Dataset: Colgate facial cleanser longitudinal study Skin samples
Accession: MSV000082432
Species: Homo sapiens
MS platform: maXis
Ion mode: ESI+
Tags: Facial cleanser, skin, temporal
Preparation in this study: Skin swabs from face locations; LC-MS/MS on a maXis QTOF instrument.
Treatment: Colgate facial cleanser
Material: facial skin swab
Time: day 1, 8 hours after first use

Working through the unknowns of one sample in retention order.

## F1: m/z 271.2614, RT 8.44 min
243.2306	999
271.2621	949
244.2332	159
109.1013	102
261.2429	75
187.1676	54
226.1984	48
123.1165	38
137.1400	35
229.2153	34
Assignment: Ion C17H35O2+, likely [M+H]+ of C17H34O2; structure open. Class: Fatty Acyls.
Annotated peaks: 109.1013 C8H13+ (C9H22O2 lost); 187.1676 C11H23O2+ (C6H12 lost); 243.2306 C15H31O2+ (C2H4 lost); 271.2621 precursor
Ranked candidates for C17H34O2 [M+H]+: Ethyl pentadecanoate, CCCCCCCCCCCCCCC(=O)OCC (30%); something else (70%)

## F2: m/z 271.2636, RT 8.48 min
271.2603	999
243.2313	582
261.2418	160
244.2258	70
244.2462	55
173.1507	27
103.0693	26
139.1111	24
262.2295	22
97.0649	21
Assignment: Ion C17H35O2+, likely [M+H]+ of C17H34O2; structure open. Class: Fatty Acyls.
Annotated peaks: 139.1111 C9H15O+ (C8H20O lost); 243.2313 C15H31O2+ (C2H4 lost); 271.2603 precursor
Ranked candidates for C17H34O2 [M+H]+: Ethyl pentadecanoate, CCCCCCCCCCCCCCC(=O)OCC (44%); something else (56%)

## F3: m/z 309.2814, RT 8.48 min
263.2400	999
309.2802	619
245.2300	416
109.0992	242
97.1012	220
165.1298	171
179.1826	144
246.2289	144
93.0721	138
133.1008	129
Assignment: Mass differences fit C2H6O to 263.2400. By mass alone: 97.1012 C7H13+.

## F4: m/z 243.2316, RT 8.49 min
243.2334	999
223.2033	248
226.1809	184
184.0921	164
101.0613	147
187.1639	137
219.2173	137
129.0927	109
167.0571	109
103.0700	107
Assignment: Tentative composition C15H31O2+. Possibly formed in the source.

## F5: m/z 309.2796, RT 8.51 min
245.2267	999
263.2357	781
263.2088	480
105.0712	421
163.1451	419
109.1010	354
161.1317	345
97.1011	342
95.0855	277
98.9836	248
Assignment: By mass alone: 109.1010 C8H13+, 97.1011 C7H13+, 95.0855 C7H11+.

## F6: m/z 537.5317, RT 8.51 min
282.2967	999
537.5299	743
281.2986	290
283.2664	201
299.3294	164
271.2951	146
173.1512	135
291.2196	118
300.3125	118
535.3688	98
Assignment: Tentative composition C34H69N2O2+. This scan alone may not settle the call. Some main peaks are unassigned, so the spectrum may be mixed.

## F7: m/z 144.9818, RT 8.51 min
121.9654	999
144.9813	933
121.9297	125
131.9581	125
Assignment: Tentative composition C2H7ClO3P+. Some main peaks are unassigned, so the spectrum may be mixed.

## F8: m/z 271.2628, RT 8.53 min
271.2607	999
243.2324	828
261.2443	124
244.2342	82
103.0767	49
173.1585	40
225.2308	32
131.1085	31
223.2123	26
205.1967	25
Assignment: Ion C17H35O2+, likely [M+H]+ of C17H34O2; structure open. Class: Fatty Acyls.
Annotated peaks: 243.2324 C15H31O2+ (C2H4 lost); 271.2607 precursor
Ranked candidates for C17H34O2 [M+H]+: Ethyl pentadecanoate, CCCCCCCCCCCCCCC(=O)OCC (30%); something else (70%)

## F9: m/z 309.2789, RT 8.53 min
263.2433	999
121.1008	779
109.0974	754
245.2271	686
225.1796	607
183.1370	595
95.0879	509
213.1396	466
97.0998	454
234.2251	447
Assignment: Tentative composition C20H37O2+. Some main peaks are unassigned, so the spectrum may be mixed.

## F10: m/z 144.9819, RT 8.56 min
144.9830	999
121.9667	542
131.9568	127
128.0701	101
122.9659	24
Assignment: Tentative composition C5H2N2NaS+. This scan alone may not settle the call.

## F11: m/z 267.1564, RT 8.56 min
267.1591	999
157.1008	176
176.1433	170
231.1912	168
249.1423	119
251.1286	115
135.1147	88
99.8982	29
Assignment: Tentative composition C15H23O4+. This scan alone may not settle the call.

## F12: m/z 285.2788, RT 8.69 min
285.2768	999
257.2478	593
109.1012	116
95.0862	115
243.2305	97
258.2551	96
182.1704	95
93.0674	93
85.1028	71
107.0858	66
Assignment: [M+H]+ of C18H36O2; a weak lead is ethyl hexadecanoate, CCCCCCCCCCCCCCCC(=O)OCC or something close to it. Class: Fatty Acyls.
Annotated peaks: 95.0862 C7H11+ (C11H26O2 lost); 107.0858 C8H11+ (C10H26O2 lost); 109.1012 C8H13+ (C10H24O2 lost); 243.2305 C15H31O2+ (C3H6 lost); 257.2478 C16H33O2+ (C2H4 lost); 285.2768 precursor
Ranked candidates for C18H36O2 [M+H]+: ethyl hexadecanoate, CCCCCCCCCCCCCCCC(=O)OCC (43%); propyl pentadecanoate, CCCCCCCCCCCCCCC(=O)OCCC (7%); something else (50%)

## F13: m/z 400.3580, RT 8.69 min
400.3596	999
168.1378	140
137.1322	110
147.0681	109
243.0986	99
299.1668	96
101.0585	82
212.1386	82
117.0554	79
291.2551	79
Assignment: Tentative composition C27H46NO+. This scan alone may not settle the call.

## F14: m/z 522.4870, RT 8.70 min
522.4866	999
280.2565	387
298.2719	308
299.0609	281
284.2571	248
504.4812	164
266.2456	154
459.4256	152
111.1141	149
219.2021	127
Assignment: Tentative composition C33H64NO3+.

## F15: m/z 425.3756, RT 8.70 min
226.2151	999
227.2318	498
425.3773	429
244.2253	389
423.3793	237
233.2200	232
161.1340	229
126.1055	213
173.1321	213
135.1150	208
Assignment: Ion formula C30H49O+; adduct and structure open. This scan alone may not settle the call. Some main peaks are unassigned, so the spectrum may be mixed.

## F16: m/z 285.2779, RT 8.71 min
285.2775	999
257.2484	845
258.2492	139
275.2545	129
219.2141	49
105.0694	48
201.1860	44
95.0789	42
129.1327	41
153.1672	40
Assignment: [M+H]+ of C18H36O2; a weak lead is ethyl hexadecanoate, CCCCCCCCCCCCCCCC(=O)OCC or something close to it. Class: Fatty Acyls.
Annotated peaks: 201.1860 C12H25O2+ (C6H12 lost); 257.2484 C16H33O2+ (C2H4 lost); 285.2775 precursor
Ranked candidates for C18H36O2 [M+H]+: ethyl hexadecanoate, CCCCCCCCCCCCCCCC(=O)OCC (68%); something else (32%)

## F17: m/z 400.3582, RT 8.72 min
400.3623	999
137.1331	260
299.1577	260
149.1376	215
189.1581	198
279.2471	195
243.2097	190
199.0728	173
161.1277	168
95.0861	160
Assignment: By mass alone: 137.1331 C10H17+, 95.0861 C7H11+.

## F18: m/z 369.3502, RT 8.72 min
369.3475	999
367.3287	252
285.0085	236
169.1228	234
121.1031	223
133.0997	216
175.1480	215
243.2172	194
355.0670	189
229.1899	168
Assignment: By mass alone: 169.1228 C10H17O2+.

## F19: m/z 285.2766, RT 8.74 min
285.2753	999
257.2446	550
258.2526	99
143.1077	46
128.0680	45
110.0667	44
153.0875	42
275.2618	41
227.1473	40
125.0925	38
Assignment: Mass differences fit C2H4 to 257.2446.

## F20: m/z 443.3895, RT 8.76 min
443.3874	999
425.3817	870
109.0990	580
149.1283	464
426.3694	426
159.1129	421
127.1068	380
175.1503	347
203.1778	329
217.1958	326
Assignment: Tentative composition C30H51O2+. Some main peaks are unassigned, so the spectrum may be mixed.

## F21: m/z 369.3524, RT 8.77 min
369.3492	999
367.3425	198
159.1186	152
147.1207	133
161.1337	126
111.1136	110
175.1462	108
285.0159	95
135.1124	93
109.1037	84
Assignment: Tentative composition C27H45+. This scan alone may not settle the call.

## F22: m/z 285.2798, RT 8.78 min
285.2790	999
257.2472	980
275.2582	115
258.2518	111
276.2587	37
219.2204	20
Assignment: [M+H]+ of C18H36O2; probably ethyl hexadecanoate, CCCCCCCCCCCCCCCC(=O)OCC or a near isomer. Class: Fatty Acyls.
Annotated peaks: 257.2472 C16H33O2+ (C2H4 lost); 285.2790 precursor
Ranked candidates for C18H36O2 [M+H]+: ethyl hexadecanoate, CCCCCCCCCCCCCCCC(=O)OCC (73%); something else (27%)

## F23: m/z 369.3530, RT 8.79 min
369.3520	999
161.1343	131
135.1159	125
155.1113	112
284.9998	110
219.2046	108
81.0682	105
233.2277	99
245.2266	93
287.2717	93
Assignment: Tentative composition C27H45+. This scan alone may not settle the call.

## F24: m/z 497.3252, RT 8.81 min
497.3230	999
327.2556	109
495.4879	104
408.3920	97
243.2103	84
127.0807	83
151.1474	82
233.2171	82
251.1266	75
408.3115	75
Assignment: Tentative composition C31H45O5+. This scan alone may not settle the call.

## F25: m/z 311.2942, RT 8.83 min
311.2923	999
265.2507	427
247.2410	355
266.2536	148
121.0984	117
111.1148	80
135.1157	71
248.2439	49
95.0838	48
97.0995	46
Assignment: Ion C20H39O2+, likely [M+H]+ of C20H38O2; structure open. Class: Fatty Acyls.
Annotated peaks: 135.1157 C10H15+ (C10H24O2 lost); 247.2410 C18H31+ (C2H8O2 lost); 265.2507 C18H33O+ (C2H6O lost); 311.2923 precursor

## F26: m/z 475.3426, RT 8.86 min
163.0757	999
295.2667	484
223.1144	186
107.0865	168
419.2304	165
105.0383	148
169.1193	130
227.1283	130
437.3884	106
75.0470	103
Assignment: Tentative composition C29H47O5+. This scan alone may not settle the call.

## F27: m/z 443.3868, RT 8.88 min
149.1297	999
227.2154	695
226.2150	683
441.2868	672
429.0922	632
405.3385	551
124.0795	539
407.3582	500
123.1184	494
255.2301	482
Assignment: Tentative composition C30H51O2+. Some main peaks are unassigned, so the spectrum may be mixed.

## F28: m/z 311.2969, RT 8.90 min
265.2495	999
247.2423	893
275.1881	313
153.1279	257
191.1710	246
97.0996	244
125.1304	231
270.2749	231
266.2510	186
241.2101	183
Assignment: By mass alone: 153.1279 C10H17O+.

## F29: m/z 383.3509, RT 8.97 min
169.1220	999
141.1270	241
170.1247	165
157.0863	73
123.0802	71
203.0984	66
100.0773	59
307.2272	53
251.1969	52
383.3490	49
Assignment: Tentative composition C24H47O3+.
Annotated peaks: 123.0802 C8H11O+; 141.1270 C9H17O+; 157.0863 C8H13O3+; 169.1220 C10H17O2+; 383.3490 precursor

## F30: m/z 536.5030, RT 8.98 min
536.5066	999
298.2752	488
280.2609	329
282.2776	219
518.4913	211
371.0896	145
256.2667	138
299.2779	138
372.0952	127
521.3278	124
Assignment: Tentative composition C34H66NO3+.

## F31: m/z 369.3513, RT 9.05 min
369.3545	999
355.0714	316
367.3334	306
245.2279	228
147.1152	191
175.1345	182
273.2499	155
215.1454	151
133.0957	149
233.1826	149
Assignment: By mass alone: 133.0957 C5H13N2O2+.

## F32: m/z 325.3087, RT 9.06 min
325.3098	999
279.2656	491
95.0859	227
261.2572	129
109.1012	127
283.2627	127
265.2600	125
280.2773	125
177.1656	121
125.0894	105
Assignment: Tentative composition C21H41O2+.

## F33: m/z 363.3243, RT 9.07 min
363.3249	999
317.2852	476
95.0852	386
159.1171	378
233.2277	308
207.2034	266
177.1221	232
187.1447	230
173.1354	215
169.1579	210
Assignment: Tentative composition C24H43O2+.

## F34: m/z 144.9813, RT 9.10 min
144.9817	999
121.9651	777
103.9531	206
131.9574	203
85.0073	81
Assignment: Reads as iron adduct ion (FeC3H7NO2+).
